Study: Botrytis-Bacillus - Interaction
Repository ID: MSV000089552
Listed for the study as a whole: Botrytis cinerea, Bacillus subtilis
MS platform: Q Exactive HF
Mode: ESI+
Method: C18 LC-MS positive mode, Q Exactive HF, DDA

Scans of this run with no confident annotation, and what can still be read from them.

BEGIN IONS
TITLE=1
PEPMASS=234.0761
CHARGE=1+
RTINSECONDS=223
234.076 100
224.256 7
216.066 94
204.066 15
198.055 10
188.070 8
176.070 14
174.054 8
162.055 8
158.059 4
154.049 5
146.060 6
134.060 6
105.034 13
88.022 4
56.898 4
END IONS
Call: Fragments: 216.066 C12H10NO3+, 204.066 C11H10NO3+, 198.055 C12H8NO2+, 176.070 C10H10NO2+, 162.055 C9H8NO2+, 105.034 C7H5O+. Likely formula C12H11NO4 ([M+H]+, ion C12H12NO4+). Confidence 0.86.

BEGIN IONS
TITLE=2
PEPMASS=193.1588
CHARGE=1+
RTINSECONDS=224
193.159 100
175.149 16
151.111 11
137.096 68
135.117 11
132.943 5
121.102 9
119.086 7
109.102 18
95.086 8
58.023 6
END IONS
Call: Assigned ions: 137.096 C9H13O+, 109.102 C8H13+. Likely formula C13H20O ([M+H]+, ion C13H21O+). Confidence 0.79.
Ranked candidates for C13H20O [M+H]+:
  Ionone, CC(=O)C=CC1C(C)=CCCC1(C)C 42%
  3,5,5-trimethyl-6-(2-methylprop-1-enyl)cyclohex-3-en-1-one, CC(C)=CC1C(=O)CC(C)=CC1(C)C 4%
  other 54%

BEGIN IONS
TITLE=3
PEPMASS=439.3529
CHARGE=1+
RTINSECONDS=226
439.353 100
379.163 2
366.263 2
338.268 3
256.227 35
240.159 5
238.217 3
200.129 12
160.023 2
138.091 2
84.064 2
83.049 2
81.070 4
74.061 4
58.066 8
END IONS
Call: Fragments: 256.227 C15H30NO2+, 240.159 C13H22NO3+, 200.129 C10H18NO3+, 81.070 C6H9+, 74.061 C3H8NO+, 58.066 C3H8N+. [M+H]+ of C25H46N2O4; best candidate, uncertain: CC1(C)CC2(CC(C)(C)N1)OC1(CCCCCCCCCCC1)N(CC(O)CO)C2=O. Likely class: Azaspirodecane derivatives. Confidence 0.61.
Ranked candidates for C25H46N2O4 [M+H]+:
  CC1(C)CC2(CC(C)(C)N1)OC1(CCCCCCCCCCC1)N(CC(O)CO)C2=O 61%
  other 39%

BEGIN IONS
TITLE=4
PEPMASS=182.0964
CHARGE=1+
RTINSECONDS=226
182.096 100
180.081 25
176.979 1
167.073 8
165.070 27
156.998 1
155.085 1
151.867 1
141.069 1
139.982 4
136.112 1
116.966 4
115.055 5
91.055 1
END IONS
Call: Assigned ions: 165.070 C13H9+, 155.085 C12H11+, 115.055 C9H7+. Composition C13H12N+; not identified further.

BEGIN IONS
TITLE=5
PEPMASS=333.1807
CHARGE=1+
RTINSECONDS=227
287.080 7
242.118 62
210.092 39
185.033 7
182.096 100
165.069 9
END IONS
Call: Fragment formulas: 242.118 C15H16NO2+, 182.096 C13H12N+. Tentative composition C18H25N2O4+. Confidence 0.66.

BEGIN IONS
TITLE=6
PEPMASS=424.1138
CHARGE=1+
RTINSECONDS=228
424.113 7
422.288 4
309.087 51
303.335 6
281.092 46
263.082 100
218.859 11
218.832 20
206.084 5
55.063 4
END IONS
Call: Main product ions: 309.087 C17H13N2O4+, 263.082 C16H11N2O2+. Likely formula C21H17N3O7 ([M+H]+, ion C21H18N3O7+). Confidence 0.82.
Ranked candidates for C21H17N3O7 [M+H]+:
  O=C(O)CC(NC(=O)c1cc2c([nH]c3ccccc32)c(-c2ccc(CO)o2)n1)C(=O)O (in silico) 17%
  other 83%

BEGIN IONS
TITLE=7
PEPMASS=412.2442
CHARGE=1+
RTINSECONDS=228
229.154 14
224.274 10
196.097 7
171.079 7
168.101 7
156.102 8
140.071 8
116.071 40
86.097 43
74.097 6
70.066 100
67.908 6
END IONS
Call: Fragment formulas: 86.097 C5H12N+, 70.066 C4H8N+. [M+H]+ of C20H33N3O6; a weak lead is CCCNC(=O)C1OC1C(=O)NC(C(=O)N1CCCC1C(=O)OCC)C(C)CC or something close to it. Likely class: Carboxylic acids and derivatives. Confidence 0.51.

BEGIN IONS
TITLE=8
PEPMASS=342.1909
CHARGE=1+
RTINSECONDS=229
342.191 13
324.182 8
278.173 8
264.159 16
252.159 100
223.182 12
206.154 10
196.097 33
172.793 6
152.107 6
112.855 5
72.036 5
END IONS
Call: Likely formula C17H27NO6 ([M+H]+, ion C17H28NO6+). Confidence 0.88.

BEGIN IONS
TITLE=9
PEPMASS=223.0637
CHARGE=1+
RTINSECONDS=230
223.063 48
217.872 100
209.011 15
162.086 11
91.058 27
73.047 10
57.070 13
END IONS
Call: Reads as siloxane background ion. A better scan would help confirm this. Confidence 0.93.

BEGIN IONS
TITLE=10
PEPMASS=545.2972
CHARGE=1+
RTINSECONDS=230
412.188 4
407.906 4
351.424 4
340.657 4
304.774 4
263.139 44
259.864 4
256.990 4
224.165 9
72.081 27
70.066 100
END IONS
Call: Peaks explained: 263.139 C14H19N2O3+, 224.165 C13H22NO2+, 72.081 C4H10N+, 70.066 C4H8N+. Likely formula C28H40N4O7 ([M+H]+, ion C28H41N4O7+). Confidence 0.85.

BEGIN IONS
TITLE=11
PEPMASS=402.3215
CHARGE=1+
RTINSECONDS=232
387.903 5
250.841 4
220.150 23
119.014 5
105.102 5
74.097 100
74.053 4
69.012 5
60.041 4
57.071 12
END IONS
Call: Tentative composition C22H44NO5+. A better scan would help confirm this. Confidence 0.87.

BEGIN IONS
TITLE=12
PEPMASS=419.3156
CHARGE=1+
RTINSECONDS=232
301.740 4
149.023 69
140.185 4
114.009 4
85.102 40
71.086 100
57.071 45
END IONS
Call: Fragments: 149.023 C8H5O3+, 71.086 C5H11+. Likely formula C26H42O4 ([M+H]+, ion C26H43O4+). Likely class: Benzene and substituted derivatives. Confidence 0.98.
Ranked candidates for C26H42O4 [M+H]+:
  Diisononyl phthalate, CC(C)CCCCCCOC(=O)c1ccccc1C(=O)OCCCCCCC(C)C 30%
  Bis(3,5,5-trimethylhexyl) phthalate, CC(CCOC(=O)c1ccccc1C(=O)OCCC(C)CC(C)(C)C)CC(C)(C)C 5%
  bis(2,4-dimethylheptyl) benzene-1,2-dicarboxylate, CCCC(C)CC(C)COC(=O)c1ccccc1C(=O)OCC(C)CC(C)CCC 3%
  other 62%

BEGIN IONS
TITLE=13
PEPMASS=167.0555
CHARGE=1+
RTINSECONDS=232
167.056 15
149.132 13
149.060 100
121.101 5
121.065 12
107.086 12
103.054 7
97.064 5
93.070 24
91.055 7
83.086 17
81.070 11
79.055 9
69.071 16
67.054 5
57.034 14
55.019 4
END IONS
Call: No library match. No confident formula.

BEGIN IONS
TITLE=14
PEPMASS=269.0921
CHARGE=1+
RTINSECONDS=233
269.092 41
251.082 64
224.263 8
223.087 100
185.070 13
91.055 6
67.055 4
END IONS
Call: Main product ions: 251.082 C15H11N2O2+, 223.087 C14H11N2O+, 185.070 C11H9N2O+, 91.055 C7H7+. [M+H]+ of C15H12N2O3; best candidate, uncertain: 4-oxo-4-(9H-pyrido[3,4-b]indol-1-yl)butanoic acid, O=C(O)CCC(=O)c1nccc2c1[nH]c1ccccc12. Confidence 0.54.
Ranked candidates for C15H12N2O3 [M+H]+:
  4-oxo-4-(9H-pyrido[3,4-b]indol-1-yl)butanoic acid, O=C(O)CCC(=O)c1nccc2c1[nH]c1ccccc12 54%
  other 46%

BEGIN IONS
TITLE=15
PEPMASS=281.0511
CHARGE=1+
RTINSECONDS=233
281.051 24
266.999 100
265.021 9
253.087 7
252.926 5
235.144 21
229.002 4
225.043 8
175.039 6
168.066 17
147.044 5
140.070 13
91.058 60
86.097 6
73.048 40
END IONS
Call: Reads as siloxane background ion. Confidence 0.95.

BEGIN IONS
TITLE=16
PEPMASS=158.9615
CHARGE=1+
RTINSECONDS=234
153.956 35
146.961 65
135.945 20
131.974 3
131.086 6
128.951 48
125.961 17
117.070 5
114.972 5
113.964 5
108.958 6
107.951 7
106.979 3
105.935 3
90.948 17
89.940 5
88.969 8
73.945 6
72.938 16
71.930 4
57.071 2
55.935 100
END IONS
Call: Reads as inorganic or metal-containing ion. Confidence 0.80.
